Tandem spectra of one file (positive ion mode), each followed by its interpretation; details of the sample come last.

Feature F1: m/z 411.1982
411.200 (100, precursor), 409.219 (56), 351.180 (29, C19H27O6+ (loss of H5NaO2)), 149.132 (17, C11H17+), 349.199 (16, C18H30NaO5+ (loss of CH2O3)), 79.056 (13), 289.181 (12), 291.154 (11), 107.085 (9, C8H11+), 81.069 (7, C6H9+), 145.101 (7, C11H13+), 119.084 (6), 215.177 (6), 93.070 (5, C7H9+), 105.071 (5, C8H9+), 91.054 (5, C7H7+), 350.198 (5), 310.256 (5), 159.125 (5), 150.137 (5), 117.070 (4, C9H9+), 391.255 (4)
Assignment: Tentative composition C19H32NaO8+. Confidence 0.81. Retention 3.5 min.

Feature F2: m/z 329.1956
149.131 (100, C11H17+ (loss of C6H12O6)), 107.085 (31, C8H11+), 93.069 (20, C7H9+), 79.054 (13, C6H7+), 121.100 (13, C9H13+), 150.135 (10), 327.265 (8), 167.142 (6, C11H19O+ (loss of C6H10O5)), 91.054 (6, C7H7+), 123.044 (6, C7H7O2+), 81.071 (6), 189.165 (5), 133.100 (4), 95.087 (4), 108.090 (3)
Assignment: C17H29O6+; most likely C17H28O6 as [M+H]+. No structure assigned. This scan alone may not settle the call. Confidence 0.88. Retention 3.5 min.

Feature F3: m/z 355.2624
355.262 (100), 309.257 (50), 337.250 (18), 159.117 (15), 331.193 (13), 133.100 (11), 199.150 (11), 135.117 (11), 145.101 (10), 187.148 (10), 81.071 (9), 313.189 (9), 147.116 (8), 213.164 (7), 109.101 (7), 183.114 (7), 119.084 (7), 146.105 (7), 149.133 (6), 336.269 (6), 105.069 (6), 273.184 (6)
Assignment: Composition C24H35O2+; not identified further. Retention 3.5 min.

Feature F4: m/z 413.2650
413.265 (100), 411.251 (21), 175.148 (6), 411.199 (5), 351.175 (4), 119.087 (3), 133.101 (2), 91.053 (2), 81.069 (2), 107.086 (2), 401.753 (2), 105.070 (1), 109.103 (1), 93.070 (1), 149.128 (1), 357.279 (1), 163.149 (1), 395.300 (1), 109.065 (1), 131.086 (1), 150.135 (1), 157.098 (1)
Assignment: Tentative composition C24H38NaO4+. Another ion of the same compound would help confirm this. Retention 3.6 min.

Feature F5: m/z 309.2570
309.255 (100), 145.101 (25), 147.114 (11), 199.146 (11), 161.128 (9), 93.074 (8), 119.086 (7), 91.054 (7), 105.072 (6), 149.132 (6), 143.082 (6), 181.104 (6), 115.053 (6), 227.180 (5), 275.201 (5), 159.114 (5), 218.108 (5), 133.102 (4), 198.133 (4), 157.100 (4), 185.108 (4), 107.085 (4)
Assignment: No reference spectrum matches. Formula: undetermined. Small ions: 149.132 C11H17+, 145.101 C11H13+, 91.054 C7H7+. Retention 3.6 min.

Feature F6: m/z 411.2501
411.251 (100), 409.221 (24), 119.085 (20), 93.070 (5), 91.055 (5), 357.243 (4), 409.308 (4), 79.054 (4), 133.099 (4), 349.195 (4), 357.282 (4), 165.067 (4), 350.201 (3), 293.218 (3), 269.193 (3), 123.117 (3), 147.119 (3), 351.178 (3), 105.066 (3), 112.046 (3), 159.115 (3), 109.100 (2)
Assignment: Tentative composition C24H36NaO4+. Retention 3.7 min.

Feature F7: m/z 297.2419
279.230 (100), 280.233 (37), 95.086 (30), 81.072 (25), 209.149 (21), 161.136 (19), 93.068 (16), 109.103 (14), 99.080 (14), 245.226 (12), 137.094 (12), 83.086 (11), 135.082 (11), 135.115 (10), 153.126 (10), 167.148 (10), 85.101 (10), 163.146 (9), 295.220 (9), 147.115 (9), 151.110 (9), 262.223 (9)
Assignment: Composition C18H33O3+; not identified further. Some main peaks are unassigned, so the spectrum may be mixed. Retention 3.7 min.

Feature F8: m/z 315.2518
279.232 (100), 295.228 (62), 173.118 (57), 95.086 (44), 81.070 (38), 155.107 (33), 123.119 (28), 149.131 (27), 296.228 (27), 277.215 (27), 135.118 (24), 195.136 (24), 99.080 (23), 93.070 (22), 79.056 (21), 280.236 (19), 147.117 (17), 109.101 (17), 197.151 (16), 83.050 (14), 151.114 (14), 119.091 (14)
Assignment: Tentative composition C18H35O4+. Retention 3.7 min.

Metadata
Source: Homo sapiens
Acquired on: maXis
Sample: method: RP C18 LC-MS/MS positive, maXis qTOF; extract: 90% ethanol; material: feces (swab extract)
Project: AMG 500 antibiotics 09222016
